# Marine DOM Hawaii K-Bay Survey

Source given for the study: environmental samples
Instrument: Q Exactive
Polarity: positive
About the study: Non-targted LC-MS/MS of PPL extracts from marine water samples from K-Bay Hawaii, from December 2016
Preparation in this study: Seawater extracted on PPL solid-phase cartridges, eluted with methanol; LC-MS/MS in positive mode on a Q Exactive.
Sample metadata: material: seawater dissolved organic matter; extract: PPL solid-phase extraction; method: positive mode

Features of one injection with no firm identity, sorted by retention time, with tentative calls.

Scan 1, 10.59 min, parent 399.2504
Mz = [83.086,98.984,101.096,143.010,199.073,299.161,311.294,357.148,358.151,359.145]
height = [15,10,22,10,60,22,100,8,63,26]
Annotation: Composition C18H40O7P+; not identified further. Some main peaks are unassigned, so the spectrum may be mixed.

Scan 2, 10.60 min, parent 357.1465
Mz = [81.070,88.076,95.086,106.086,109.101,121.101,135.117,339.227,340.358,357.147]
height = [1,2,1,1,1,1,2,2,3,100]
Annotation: Low-mass fragments fit 135.117 C10H15+, 121.101 C9H13+, 109.101 C8H13+, 106.086 C4H12NO2+, 95.086 C7H11+, 88.076 C4H10NO+, 81.070 C6H9+.

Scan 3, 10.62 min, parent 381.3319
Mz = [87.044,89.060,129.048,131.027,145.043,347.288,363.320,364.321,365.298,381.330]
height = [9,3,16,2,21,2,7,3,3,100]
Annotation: Losses from the precursor: H2O to 363.320. Low-mass fragments fit 89.060 C4H9O2+, 87.044 C4H7O2+.

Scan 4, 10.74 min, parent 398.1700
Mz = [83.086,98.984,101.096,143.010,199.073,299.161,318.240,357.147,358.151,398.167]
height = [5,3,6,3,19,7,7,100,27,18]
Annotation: Candidate ion formulas, none certain: C21H24N3O5+, score 0.55. The first would be C21H23N3O5 as [M+H]+. Under C21H24N3O5+: peaks explained: 357.147 C19H21N2O5+, 101.096 C6H13O+, 83.086 C6H11+.

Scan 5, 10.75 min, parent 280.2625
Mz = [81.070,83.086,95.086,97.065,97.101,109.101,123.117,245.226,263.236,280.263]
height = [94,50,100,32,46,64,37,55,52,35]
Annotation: Likely the lipid FA 18:2 amide (C18H33NO, [M+H]+). (p = 0.78).
Assigned peaks: 280.263 = precursor; 263.236 = C18H31O+ (loss of NH3); 245.226 = C18H29+ (loss of H2O + NH3); 123.117 = C9H15+; 109.101 = C8H13+; 97.101 = C7H13+; 97.065 = C6H9O+; 95.086 = C7H11+; 83.086 = C6H11+; 81.070 = C6H9+

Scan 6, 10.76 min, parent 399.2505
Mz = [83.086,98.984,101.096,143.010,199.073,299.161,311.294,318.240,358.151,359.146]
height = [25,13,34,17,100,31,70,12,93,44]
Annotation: [M+H]+ of C18H39O7P, probably Tri(butoxyethyl)phosphate, CCCCOCCOP(=O)(OCCOCCCC)OCCOCCCC.

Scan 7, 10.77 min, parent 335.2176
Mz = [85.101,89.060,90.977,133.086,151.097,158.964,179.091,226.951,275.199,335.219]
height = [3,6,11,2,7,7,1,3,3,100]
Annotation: Low-mass fragments fit 89.060 C4H9O2+, 85.101 C6H13+. Commonly read as 89.060 (polyethylene glycol unit), though other structures fit.

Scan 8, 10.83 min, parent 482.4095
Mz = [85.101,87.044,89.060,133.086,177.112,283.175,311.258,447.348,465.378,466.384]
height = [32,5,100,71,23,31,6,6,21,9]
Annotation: Low-mass fragments fit 89.060 C4H9O2+, 85.101 C6H13+. Commonly read as 89.060 (polyethylene glycol unit), though other structures fit.

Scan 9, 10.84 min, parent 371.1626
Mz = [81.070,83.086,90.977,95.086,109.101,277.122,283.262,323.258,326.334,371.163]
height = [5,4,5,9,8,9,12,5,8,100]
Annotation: Best ion formula, uncertain: C25H23O3+. Possibly formed in the source. (p = 0.52).
Assigned peaks: 371.163 = precursor; 277.122 = C19H17O2+ (loss of C6H6O); 109.101 = C8H13+; 95.086 = C7H11+; 83.086 = C6H11+; 81.070 = C6H9+

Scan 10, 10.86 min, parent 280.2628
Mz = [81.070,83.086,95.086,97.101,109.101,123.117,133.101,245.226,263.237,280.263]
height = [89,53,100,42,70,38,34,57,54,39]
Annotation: Likely the lipid FA 18:2 amide (C18H33NO, [M+H]+). (p = 0.79).
Assigned peaks: 280.263 = precursor; 263.237 = C18H31O+ (loss of NH3); 245.226 = C18H29+ (loss of H2O + NH3); 133.101 = C10H13+; 123.117 = C9H15+; 109.101 = C8H13+; 97.101 = C7H13+; 95.086 = C7H11+; 83.086 = C6H11+; 81.070 = C6H9+

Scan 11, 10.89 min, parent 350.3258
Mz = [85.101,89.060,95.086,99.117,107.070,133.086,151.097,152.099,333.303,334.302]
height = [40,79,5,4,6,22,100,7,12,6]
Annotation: Tentatively 2-[2-(2-tridecoxyethoxy)ethoxy]ethanol, CCCCCCCCCCCCCOCCOCCOCCO or a related isomer (C19H40O4, [M+NH4]+). Likely class: Organooxygen compounds. (p = 0.56).
Ranked candidates for C19H40O4 [M+NH4]+: 0.56 2-[2-(2-tridecoxyethoxy)ethoxy]ethanol, CCCCCCCCCCCCCOCCOCCOCCO; 0.07 2-[2-[2-(11-methyldodecoxy)ethoxy]ethoxy]ethanol, CC(C)CCCCCCCCCCOCCOCCOCCO; 0.37 other
Assigned peaks: 151.097 = C6H15O4+; 107.070 = C4H11O3+; 95.086 = C7H11+; 85.101 = C6H13+

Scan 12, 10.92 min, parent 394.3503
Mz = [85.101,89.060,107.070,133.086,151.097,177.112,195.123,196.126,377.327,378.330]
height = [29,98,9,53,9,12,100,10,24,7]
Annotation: Likely formula C21H44O5 ([M+NH4]+, ion C21H48NO5+). Likely class: Organooxygen compounds. This scan alone may not settle the call. (p = 0.88).
Ranked candidates for C21H44O5 [M+NH4]+: 0.10 2-[2-[2-(2-tridecoxyethoxy)ethoxy]ethoxy]ethanol, CCCCCCCCCCCCCOCCOCCOCCOCCO; 0.05 2-[2-[2-(2-tridecan-7-yloxyethoxy)ethoxy]ethoxy]ethanol, CCCCCCC(CCCCCC)OCCOCCOCCOCCO; 0.04 CCCCCCCCCCCC(C)OCCOCCOCCOCCO (in silico); 0.81 other
Assigned peaks: 377.327 = C21H45O5+ (loss of NH3); 195.123 = C8H19O5+; 151.097 = C6H15O4+; 107.070 = C4H11O3+; 85.101 = C6H13+

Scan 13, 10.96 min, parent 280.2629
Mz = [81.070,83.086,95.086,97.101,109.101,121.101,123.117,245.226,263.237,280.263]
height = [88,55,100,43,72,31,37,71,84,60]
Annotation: Likely the lipid FA 18:2 amide (C18H33NO, [M+H]+). (p = 0.79).
Assigned peaks: 280.263 = precursor; 263.237 = C18H31O+ (loss of NH3); 245.226 = C18H29+ (loss of H2O + NH3); 123.117 = C9H15+; 121.101 = C9H13+; 109.101 = C8H13+; 97.101 = C7H13+; 95.086 = C7H11+; 83.086 = C6H11+; 81.070 = C6H9+

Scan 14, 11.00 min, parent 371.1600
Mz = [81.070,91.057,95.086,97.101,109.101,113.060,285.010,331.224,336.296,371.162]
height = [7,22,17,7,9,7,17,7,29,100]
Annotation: Likely siloxane background ion. This scan alone may not settle the call. (p = 0.89)

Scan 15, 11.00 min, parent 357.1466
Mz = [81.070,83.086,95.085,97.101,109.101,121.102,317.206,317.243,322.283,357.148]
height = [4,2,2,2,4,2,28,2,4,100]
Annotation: Low-mass fragments fit 121.102 C9H13+, 109.101 C8H13+, 97.101 C7H13+, 95.085 C7H11+, 83.086 C6H11+, 81.070 C6H9+.

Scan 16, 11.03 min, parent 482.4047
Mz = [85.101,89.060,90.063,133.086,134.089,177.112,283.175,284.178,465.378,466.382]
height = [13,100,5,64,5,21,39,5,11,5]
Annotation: Likely formula C25H52O7 ([M+NH4]+, ion C25H56NO7+). Likely class: Organooxygen compounds. (p = 0.86).
Ranked candidates for C25H52O7 [M+NH4]+: 0.27 CCCCCCCCCCCCCOCCOCCOCCOCCOCCOCCO; 0.08 CCCCCCCCCCCC(C)OCCOCCOCCOCCOCCOCCO (in silico); 0.65 other
Assigned peaks: 465.378 = C25H53O7+ (loss of NH3); 283.175 = C12H27O7+; 85.101 = C6H13+

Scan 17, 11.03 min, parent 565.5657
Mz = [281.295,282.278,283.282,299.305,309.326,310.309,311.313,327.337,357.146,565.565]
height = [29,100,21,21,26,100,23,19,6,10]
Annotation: Likely N-[2-(hexadecanoylamino)ethyl]octadecanamide, CCCCCCCCCCCCCCCCCC(=O)NCCNC(=O)CCCCCCCCCCCCCCC or a close isomer (C36H72N2O2, [M+H]+). Likely class: Fatty Acyls. (p = 0.73).
Ranked candidates for C36H72N2O2 [M+H]+: 0.73 N-[2-(hexadecanoylamino)ethyl]octadecanamide, CCCCCCCCCCCCCCCCCC(=O)NCCNC(=O)CCCCCCCCCCCCCCC; 0.27 other
Assigned peaks: 565.565 = precursor; 327.337 = C20H43N2O+; 310.309 = C20H40NO+; 309.326 = C20H41N2+; 299.305 = C18H39N2O+; 282.278 = C18H36NO+; 281.295 = C18H37N2+

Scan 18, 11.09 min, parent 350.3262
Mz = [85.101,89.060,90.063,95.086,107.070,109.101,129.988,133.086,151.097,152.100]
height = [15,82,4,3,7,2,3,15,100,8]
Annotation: Tentatively 2-[2-(2-tridecoxyethoxy)ethoxy]ethanol, CCCCCCCCCCCCCOCCOCCOCCO or a related isomer (C19H40O4, [M+NH4]+). (p = 0.50).
Ranked candidates for C19H40O4 [M+NH4]+: 0.50 2-[2-(2-tridecoxyethoxy)ethoxy]ethanol, CCCCCCCCCCCCCOCCOCCOCCO; 0.09 2-[2-(2-tridecan-2-yloxyethoxy)ethoxy]ethanol, CCCCCCCCCCCC(C)OCCOCCOCCO; 0.41 other
Assigned peaks: 151.097 = C6H15O4+; 107.070 = C4H11O3+; 85.101 = C6H13+

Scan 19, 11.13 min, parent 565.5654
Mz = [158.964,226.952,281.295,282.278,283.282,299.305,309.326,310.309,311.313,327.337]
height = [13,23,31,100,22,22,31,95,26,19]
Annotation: Likely N-[2-(hexadecanoylamino)ethyl]octadecanamide, CCCCCCCCCCCCCCCCCC(=O)NCCNC(=O)CCCCCCCCCCCCCCC or a close isomer (C36H72N2O2, [M+H]+). Likely class: Fatty Acyls. (p = 0.73).
Ranked candidates for C36H72N2O2 [M+H]+: 0.73 N-[2-(hexadecanoylamino)ethyl]octadecanamide, CCCCCCCCCCCCCCCCCC(=O)NCCNC(=O)CCCCCCCCCCCCCCC; 0.27 other
Assigned peaks: 327.337 = C20H43N2O+; 310.309 = C20H40NO+; 309.326 = C20H41N2+; 299.305 = C18H39N2O+; 282.278 = C18H36NO+; 281.295 = C18H37N2+

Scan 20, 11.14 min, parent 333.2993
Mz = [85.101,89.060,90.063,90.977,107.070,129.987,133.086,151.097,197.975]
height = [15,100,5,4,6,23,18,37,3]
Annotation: Tentatively 2-[2-(2-tridecoxyethoxy)ethoxy]ethanol, CCCCCCCCCCCCCOCCOCCOCCO or a related isomer (C19H40O4, [M+H]+). Likely class: Organooxygen compounds. (p = 0.66).
Ranked candidates for C19H40O4 [M+H]+: 0.66 2-[2-(2-tridecoxyethoxy)ethoxy]ethanol, CCCCCCCCCCCCCOCCOCCOCCO; 0.34 other
Assigned peaks: 151.097 = C6H15O4+; 107.070 = C4H11O3+; 85.101 = C6H13+

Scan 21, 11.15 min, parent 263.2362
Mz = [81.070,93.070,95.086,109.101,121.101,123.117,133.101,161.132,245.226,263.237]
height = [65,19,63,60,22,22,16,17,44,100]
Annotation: Composition C18H31O+; not identified further. (p = 1.00).
Assigned peaks: 263.237 = precursor; 245.226 = C18H29+ (loss of H2O); 161.132 = C12H17+; 133.101 = C10H13+; 123.117 = C9H15+; 121.101 = C9H13+; 109.101 = C8H13+; 95.086 = C7H11+; 93.070 = C7H9+; 81.070 = C6H9+

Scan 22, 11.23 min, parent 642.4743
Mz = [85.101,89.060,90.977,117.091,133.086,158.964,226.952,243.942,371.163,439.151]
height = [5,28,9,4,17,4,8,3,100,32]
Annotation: Best ion formula, uncertain: C39H64NO6+. Some main peaks are unassigned, so the spectrum may be mixed.

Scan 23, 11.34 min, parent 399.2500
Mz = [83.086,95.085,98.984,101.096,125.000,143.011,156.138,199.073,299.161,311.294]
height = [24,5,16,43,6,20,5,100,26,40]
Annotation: [M+H]+ of C18H39O7P, probably Tri(butoxyethyl)phosphate, CCCCOCCOP(=O)(OCCOCCCC)OCCOCCCC. Likely class: Organic phosphoric acids and derivatives. (p = 0.86).
Ranked candidates for C18H39O7P [M+H]+: 0.86 Tri(butoxyethyl)phosphate, CCCCOCCOP(=O)(OCCOCCCC)OCCOCCCC; 0.14 other
Assigned peaks: 299.161 = C12H28O6P+ (piece *OP(=O)(OCCOCCCC)OCCOCCCC); 199.073 = C6H16O5P+; 143.011 = C2H8O5P+; 125.000 = C2H6O4P+; 101.096 = C6H13O+ (piece *CCOCCCC); 98.984 = H4O4P+; 95.085 = C7H11+; 83.086 = C6H11+

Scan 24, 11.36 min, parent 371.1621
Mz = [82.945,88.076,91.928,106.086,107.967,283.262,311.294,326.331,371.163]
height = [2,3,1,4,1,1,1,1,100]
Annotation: Likely siloxane background ion. This scan alone may not settle the call. (p = 0.93)

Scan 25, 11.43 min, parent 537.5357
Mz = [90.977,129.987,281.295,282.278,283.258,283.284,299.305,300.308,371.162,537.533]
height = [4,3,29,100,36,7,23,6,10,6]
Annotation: Tentatively N-[2-(hexadecanoylamino)ethyl]hexadecanamide, CCCCCCCCCCCCCCCC(=O)NCCNC(=O)CCCCCCCCCCCCCCC or a related isomer (C34H68N2O2, [M+H]+). Likely class: Fatty Acyls. (p = 0.65).
Ranked candidates for C34H68N2O2 [M+H]+: 0.65 N-[2-(hexadecanoylamino)ethyl]hexadecanamide, CCCCCCCCCCCCCCCC(=O)NCCNC(=O)CCCCCCCCCCCCCCC; 0.35 other
Assigned peaks: 537.533 = precursor; 299.305 = C18H39N2O+; 282.278 = C18H36NO+; 281.295 = C18H37N2+

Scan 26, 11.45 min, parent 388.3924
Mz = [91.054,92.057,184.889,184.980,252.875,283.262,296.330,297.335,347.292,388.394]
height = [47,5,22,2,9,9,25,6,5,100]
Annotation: Best ion formula, uncertain: C27H50N+. This ion alone may not settle the call. (p = 0.66).
Assigned peaks: 388.394 = precursor; 296.330 = C20H42N+ (loss of C7H8); 91.054 = C7H7+

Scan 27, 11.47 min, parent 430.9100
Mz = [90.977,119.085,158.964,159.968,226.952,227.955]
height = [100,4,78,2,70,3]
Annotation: Likely inorganic or metal-containing ion. (p = 0.80)

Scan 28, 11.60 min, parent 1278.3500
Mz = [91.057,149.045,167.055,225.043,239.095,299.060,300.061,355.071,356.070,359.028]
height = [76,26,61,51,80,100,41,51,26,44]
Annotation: Likely siloxane background ion. (p = 0.95)

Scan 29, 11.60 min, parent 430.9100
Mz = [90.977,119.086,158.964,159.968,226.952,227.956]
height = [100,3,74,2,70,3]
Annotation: Likely inorganic or metal-containing ion. (p = 0.80)

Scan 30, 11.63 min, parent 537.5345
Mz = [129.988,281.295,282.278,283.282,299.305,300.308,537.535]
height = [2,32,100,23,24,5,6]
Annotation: Tentatively N-[2-(hexadecanoylamino)ethyl]hexadecanamide, CCCCCCCCCCCCCCCC(=O)NCCNC(=O)CCCCCCCCCCCCCCC or a related isomer (C34H68N2O2, [M+H]+). Likely class: Fatty Acyls. (p = 0.68).
Ranked candidates for C34H68N2O2 [M+H]+: 0.68 N-[2-(hexadecanoylamino)ethyl]hexadecanamide, CCCCCCCCCCCCCCCC(=O)NCCNC(=O)CCCCCCCCCCCCCCC; 0.32 other
Assigned peaks: 537.535 = precursor; 299.305 = C18H39N2O+; 282.278 = C18H36NO+; 281.295 = C18H37N2+
